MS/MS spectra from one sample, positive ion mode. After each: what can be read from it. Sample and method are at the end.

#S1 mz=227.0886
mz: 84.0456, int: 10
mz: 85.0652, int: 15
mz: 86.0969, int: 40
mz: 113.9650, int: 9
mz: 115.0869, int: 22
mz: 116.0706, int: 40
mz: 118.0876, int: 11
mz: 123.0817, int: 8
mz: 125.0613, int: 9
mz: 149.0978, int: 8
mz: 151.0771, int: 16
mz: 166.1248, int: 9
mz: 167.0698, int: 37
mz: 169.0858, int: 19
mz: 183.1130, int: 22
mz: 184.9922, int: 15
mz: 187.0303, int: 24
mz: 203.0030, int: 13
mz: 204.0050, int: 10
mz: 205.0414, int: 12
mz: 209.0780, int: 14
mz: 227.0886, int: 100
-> Neutral losses: H2O to 209.0780. By mass alone: 116.0706 C5H10NO2+, 85.0652 C5H9O+. Retention 46 s.

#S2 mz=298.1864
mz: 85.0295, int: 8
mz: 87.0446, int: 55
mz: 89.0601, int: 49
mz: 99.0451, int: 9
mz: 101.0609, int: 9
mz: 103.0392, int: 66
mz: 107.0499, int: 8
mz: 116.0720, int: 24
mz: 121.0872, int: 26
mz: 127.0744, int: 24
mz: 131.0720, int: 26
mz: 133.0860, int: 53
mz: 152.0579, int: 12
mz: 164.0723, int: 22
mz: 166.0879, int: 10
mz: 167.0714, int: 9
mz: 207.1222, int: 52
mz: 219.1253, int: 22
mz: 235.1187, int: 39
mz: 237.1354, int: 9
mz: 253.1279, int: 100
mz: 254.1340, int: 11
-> Best ion formula, uncertain: C12H28NO7+. Retention 41 s.
Assigned peaks: 253.1279 C10H21O7+ (C2H7N lost) | 235.1187 C10H19O6+ (C2H9NO lost) | 207.1222 C9H19O5+ (C3H9NO2 lost) | 167.0714 C9H11O3+ (C3H17NO4 lost) | 107.0499 C7H7O+ (C5H21NO6 lost) | 103.0392 C4H7O3+ (C8H21NO4 lost) | 99.0451 C5H7O2+ (C7H21NO5 lost) | 89.0601 C4H9O2+ | 87.0446 C4H7O2+

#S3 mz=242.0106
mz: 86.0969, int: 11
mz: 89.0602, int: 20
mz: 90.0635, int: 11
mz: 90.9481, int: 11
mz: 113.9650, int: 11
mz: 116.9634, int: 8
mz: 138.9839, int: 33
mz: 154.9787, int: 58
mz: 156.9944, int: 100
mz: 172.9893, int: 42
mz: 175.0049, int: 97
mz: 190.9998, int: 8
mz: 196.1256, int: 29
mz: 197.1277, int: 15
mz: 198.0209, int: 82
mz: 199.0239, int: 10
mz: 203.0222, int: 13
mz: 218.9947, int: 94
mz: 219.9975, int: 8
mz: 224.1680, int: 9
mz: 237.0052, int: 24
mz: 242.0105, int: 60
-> Likely iron adduct ion: FeC8H12NO4+. Retention 48 s.

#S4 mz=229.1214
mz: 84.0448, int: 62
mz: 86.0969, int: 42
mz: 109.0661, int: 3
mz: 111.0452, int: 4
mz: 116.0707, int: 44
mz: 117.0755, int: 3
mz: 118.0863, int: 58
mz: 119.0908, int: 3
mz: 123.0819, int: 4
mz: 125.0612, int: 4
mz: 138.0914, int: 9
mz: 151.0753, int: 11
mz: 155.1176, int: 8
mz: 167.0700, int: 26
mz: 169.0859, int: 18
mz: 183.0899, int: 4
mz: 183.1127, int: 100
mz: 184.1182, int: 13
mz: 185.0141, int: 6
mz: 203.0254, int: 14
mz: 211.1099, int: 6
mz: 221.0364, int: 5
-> Neutral losses: C6H6 to 151.0753. By mass alone: 86.0969 C5H12N+. Possible markers: 86.0969 (leucine or isoleucine immonium). Retention 49 s.

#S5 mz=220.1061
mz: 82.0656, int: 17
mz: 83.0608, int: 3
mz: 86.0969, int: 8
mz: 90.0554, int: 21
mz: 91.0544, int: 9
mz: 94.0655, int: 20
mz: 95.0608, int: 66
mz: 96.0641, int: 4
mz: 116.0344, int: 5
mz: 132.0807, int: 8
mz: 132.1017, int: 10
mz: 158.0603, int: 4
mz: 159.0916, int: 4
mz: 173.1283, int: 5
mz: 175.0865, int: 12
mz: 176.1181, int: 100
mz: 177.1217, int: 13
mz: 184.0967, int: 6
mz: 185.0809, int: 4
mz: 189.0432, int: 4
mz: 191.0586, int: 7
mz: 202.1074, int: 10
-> By mass alone: 132.0807 C9H10N+, 95.0608 C5H7N2+, 94.0655 C6H8N+, 91.0544 C7H7+, 90.0554 C3H8NO2+, 86.0969 C5H12N+, 82.0656 C5H8N+. Retention 40 s.

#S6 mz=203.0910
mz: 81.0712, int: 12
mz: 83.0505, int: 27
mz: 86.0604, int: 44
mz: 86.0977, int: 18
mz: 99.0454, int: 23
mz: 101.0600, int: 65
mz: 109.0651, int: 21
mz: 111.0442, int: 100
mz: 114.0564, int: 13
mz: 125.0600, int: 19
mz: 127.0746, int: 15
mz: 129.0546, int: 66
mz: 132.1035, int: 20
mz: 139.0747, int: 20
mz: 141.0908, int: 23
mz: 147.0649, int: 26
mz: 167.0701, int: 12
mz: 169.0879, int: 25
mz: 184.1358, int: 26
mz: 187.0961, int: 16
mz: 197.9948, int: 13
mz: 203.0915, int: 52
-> Neutral losses: 2 H2O to 167.0701, CH2O2 + H2O to 139.0747. By mass alone: 129.0546 C6H9O3+, 125.0600 C7H9O2+, 111.0442 C6H7O2+, 109.0651 C7H9O+, 101.0600 C5H9O2+, 86.0604 C4H8NO+. Retention 46 s.

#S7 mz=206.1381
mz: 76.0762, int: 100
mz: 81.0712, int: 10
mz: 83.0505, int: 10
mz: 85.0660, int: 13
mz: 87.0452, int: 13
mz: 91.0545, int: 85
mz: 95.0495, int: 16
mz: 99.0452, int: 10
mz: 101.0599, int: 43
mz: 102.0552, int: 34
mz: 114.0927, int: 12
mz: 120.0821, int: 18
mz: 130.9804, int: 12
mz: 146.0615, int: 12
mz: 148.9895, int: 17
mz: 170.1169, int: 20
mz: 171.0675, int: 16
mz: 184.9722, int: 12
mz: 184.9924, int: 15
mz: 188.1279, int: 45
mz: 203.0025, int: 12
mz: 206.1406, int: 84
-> Neutral losses: H2O to 188.1279, 2 H2O to 170.1169. Candidate ion formulas, none certain: C9H20NO4+ (score 0.93, explains 45%). Assuming C9H20NO4+: fragments: 188.1279 C9H18NO3+, 170.1169 C9H16NO2+, 102.0552 C4H8NO2+, 101.0599 C5H9O2+, 95.0495 C6H7O+, 91.0545 C7H7+, 76.0762 C3H10NO+. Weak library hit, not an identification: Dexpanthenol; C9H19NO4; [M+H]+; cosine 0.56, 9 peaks. Retention 41 s.

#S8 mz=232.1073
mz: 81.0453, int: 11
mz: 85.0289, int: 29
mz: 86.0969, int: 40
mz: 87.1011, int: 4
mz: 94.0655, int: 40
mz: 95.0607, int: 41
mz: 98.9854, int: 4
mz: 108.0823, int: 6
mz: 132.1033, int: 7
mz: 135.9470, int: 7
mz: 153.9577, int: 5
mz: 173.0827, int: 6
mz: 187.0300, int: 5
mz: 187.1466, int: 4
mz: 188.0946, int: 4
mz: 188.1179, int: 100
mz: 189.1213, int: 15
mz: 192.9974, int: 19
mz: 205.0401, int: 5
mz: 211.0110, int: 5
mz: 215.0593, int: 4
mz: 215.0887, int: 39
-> Best ion formula, uncertain: C12H14N3O2+. This spectrum alone may not be enough to confirm it. Retention 44 s.
Assigned peaks: 188.1179 C11H14N3+ (CO2 lost) | 95.0607 C5H7N2+ (C7H7NO2 lost) | 94.0655 C6H8N+ (C6H6N2O2 lost) | 85.0289 C4H5O2+ (C8H9N3 lost) | 81.0453 C4H5N2+ (C8H9NO2 lost)

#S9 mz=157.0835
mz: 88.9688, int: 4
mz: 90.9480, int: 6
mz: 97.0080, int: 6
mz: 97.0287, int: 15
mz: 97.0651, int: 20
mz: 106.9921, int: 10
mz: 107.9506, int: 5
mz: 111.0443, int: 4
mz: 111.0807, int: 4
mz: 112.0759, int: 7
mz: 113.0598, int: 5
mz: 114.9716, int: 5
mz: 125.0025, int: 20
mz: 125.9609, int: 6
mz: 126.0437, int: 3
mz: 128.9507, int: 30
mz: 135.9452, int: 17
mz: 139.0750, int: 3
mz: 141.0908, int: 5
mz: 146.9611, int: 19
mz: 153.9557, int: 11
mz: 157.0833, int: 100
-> Best ion formula, uncertain: C6H14NaO3+. This spectrum alone may not be enough to confirm it. Retention 42 s.

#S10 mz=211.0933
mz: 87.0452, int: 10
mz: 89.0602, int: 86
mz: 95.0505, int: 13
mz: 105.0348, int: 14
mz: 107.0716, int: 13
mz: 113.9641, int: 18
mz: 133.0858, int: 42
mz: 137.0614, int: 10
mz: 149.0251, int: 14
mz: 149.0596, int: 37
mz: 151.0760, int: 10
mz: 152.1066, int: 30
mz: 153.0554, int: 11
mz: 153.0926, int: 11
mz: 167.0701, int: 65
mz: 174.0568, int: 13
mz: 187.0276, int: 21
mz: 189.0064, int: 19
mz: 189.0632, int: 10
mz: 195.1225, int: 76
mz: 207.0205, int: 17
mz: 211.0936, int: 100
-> Best ion formula, uncertain: C9H16NaO4+. This ion alone may not settle the call. Retention 42 s.

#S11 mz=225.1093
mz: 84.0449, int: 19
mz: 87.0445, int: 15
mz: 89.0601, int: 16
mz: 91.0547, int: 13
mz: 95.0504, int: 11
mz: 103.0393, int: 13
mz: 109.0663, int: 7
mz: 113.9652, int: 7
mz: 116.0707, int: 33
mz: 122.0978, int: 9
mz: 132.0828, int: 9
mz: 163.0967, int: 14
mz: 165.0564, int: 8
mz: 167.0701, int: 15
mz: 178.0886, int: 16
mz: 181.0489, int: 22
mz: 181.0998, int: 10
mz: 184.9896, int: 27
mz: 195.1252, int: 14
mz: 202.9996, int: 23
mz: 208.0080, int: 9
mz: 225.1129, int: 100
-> By mass alone: 163.0967 C7H15O4+, 116.0707 C5H10NO2+, 103.0393 C4H7O3+, 89.0601 C4H9O2+, 87.0445 C4H7O2+. Possible markers: 89.0601 (polyethylene glycol unit). Retention 40 s.

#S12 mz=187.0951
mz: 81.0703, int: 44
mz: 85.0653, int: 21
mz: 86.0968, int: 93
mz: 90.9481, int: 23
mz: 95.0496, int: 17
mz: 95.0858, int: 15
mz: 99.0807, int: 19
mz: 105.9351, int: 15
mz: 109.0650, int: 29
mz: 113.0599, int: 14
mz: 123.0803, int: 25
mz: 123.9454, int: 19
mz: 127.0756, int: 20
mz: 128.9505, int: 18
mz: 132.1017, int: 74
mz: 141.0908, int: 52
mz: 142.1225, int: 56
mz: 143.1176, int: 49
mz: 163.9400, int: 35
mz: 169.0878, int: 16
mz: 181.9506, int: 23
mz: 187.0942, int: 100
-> Neutral losses: CH2O2 to 141.0908, CH2O2 + H2O to 123.0803. By mass alone: 127.0756 C7H11O2+, 123.0803 C8H11O+, 113.0599 C6H9O2+, 109.0650 C7H9O+, 99.0807 C6H11O+, 95.0858 C7H11+, 95.0496 C6H7O+, 85.0653 C5H9O+, 81.0703 C6H9+. Retention 41 s.

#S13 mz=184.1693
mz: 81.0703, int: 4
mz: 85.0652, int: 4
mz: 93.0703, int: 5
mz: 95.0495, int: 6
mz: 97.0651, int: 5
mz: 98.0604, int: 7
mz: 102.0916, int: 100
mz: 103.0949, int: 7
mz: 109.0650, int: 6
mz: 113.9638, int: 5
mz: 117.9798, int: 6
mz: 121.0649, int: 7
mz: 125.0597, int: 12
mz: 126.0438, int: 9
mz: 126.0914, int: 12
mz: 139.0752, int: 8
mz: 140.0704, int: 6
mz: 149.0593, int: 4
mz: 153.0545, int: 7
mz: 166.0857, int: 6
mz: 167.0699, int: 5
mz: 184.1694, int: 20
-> Ion C11H22NO+, likely [M+H]+ of C11H21NO; structure open. Retention 40 s.
Assigned peaks: 184.1694 C11H22NO+ precursor | 126.0914 C7H12NO+ (C4H10 lost) | 102.0916 C5H12NO+ (C6H10 lost) | 98.0604 C5H8NO+ (C6H14 lost) | 97.0651 C6H9O+ (C5H13N lost) | 95.0495 C6H7O+ (C5H15N lost) | 93.0703 C7H9+ (C4H13NO lost)

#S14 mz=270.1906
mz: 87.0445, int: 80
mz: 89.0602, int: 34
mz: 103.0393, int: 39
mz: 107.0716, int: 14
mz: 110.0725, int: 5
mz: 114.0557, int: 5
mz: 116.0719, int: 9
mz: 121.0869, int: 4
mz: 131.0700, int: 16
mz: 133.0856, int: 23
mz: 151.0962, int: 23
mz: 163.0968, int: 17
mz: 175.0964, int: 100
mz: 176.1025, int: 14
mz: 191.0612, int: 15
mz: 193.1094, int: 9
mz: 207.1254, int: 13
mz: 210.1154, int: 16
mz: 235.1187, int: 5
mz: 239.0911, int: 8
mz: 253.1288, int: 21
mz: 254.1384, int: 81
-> Ion C11H28NO6+, likely [M+NH4]+ of C11H24O6; structure open. Retention 42 s.
Assigned peaks: 175.0964 C8H15O4+ (C3H13NO2 lost) | 151.0962 C6H15O4+ (C5H13NO2 lost) | 131.0700 C6H11O3+ (C5H17NO3 lost) | 121.0869 C5H13O3+ (C6H15NO3 lost) | 103.0393 C4H7O3+ (C7H21NO3 lost) | 89.0602 C4H9O2+ (C7H19NO4 lost) | 87.0445 C4H7O2+ (C7H21NO4 lost)

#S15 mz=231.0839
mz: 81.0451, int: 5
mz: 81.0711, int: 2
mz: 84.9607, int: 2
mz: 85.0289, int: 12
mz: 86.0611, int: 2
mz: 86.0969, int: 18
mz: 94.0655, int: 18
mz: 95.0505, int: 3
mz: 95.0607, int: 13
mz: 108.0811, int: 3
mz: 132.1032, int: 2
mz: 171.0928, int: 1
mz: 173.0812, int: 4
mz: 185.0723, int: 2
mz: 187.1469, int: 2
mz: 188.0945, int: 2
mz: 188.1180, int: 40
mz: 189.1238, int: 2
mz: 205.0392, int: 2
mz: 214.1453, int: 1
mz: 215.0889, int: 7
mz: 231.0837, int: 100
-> By mass alone: 108.0811 C7H10N+, 95.0607 C5H7N2+, 94.0655 C6H8N+, 81.0451 C4H5N2+. Retention 41 s.

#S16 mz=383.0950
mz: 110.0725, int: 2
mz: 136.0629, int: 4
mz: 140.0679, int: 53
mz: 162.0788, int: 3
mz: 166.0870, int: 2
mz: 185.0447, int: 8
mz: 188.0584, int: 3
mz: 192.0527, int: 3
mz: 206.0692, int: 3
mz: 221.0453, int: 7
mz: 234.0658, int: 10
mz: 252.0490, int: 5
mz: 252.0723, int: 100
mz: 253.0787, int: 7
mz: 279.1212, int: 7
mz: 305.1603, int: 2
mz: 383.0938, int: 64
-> Best ion formula, uncertain: C15H20NaO10+. Much of the strong signal is not assigned to this ion. Retention 45 s.

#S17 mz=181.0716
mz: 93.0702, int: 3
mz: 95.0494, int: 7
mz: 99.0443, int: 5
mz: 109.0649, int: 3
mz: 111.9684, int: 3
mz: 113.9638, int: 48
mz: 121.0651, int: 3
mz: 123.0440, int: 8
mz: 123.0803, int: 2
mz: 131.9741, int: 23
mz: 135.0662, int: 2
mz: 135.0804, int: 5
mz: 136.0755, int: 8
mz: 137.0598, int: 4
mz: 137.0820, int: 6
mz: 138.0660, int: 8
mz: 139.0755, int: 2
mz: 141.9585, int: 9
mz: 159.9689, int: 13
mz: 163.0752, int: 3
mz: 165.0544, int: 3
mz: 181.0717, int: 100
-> Best ion formula, uncertain: C7H9N4O2+. Retention 46 s.

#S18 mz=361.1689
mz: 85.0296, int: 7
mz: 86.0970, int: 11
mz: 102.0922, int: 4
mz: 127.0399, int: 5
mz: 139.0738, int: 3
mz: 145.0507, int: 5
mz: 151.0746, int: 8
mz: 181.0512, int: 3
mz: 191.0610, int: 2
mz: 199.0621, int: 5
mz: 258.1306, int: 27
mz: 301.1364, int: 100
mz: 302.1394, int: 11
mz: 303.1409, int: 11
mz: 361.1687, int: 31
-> By mass alone: 86.0970 C5H12N+. Candidate ion formulas, none certain: C18H25N4O2S+ (score 0.35, explains 67%). Retention 43 s.

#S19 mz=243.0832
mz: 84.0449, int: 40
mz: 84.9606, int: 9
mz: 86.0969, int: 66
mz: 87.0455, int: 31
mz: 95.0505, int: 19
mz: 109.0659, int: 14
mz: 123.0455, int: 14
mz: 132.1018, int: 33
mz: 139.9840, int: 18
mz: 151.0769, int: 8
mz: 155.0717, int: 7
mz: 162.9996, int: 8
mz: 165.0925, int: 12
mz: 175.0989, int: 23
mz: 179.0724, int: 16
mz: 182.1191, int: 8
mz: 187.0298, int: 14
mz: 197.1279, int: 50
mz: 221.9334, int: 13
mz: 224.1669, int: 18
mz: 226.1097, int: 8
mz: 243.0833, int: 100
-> Unknown. Retention 44 s.

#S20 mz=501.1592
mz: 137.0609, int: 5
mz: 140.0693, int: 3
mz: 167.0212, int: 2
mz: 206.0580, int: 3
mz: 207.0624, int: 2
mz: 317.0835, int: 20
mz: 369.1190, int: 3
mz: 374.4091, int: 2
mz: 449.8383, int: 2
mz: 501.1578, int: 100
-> [M+Na]+ of C20H30O13; a weak lead is COc1cc(OC)c(OC2OC(COC3OCC(O)(CO)C3O)C(O)C(O)C2O)c(OC)c1 or something close to it. Class: Organooxygen compounds. Retention 43 s.
Assigned peaks: 501.1578 C20H30NaO13+ precursor | 369.1190 C17H21O9+ (C3H9NaO4 lost) | 317.0835 C11H18NaO9+ (C9H12O4 lost) | 207.0624 C9H12NaO4+ | 206.0580 C11H10O4+•

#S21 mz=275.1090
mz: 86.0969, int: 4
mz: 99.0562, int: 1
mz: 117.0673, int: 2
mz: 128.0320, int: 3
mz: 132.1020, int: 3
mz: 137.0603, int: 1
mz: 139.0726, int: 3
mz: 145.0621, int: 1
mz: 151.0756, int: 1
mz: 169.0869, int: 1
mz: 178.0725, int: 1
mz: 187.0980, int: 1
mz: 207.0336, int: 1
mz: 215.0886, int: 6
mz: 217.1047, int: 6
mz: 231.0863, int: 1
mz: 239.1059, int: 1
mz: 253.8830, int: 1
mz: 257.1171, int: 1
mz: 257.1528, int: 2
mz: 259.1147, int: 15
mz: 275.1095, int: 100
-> Neutral losses: C2H4O2 to 215.0886. Retention 42 s.

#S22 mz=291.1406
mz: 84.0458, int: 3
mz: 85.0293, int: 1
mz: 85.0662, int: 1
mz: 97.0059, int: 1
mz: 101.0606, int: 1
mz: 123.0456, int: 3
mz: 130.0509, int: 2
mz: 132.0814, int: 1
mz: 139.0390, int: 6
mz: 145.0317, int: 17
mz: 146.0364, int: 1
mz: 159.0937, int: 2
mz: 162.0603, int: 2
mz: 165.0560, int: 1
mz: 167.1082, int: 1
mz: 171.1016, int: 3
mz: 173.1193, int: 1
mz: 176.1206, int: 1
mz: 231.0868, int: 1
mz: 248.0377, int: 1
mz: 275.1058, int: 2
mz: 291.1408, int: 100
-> Best ion formula, uncertain: C11H24NaO7+. This ion alone may not settle the call. Retention 44 s.

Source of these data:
Source given for the study: environmental samples
Instrument: Q Exactive
Preparation in this study: Surfaces swabbed with prewashed 50% ethanol swabs; extracts analyzed by LC-MS/MS on a Q Exactive in data-dependent mode.
Extract: 50% ethanol swab
Material: surface swab
Setting: roommates apartment
Title: MS Human Habitat Group 4
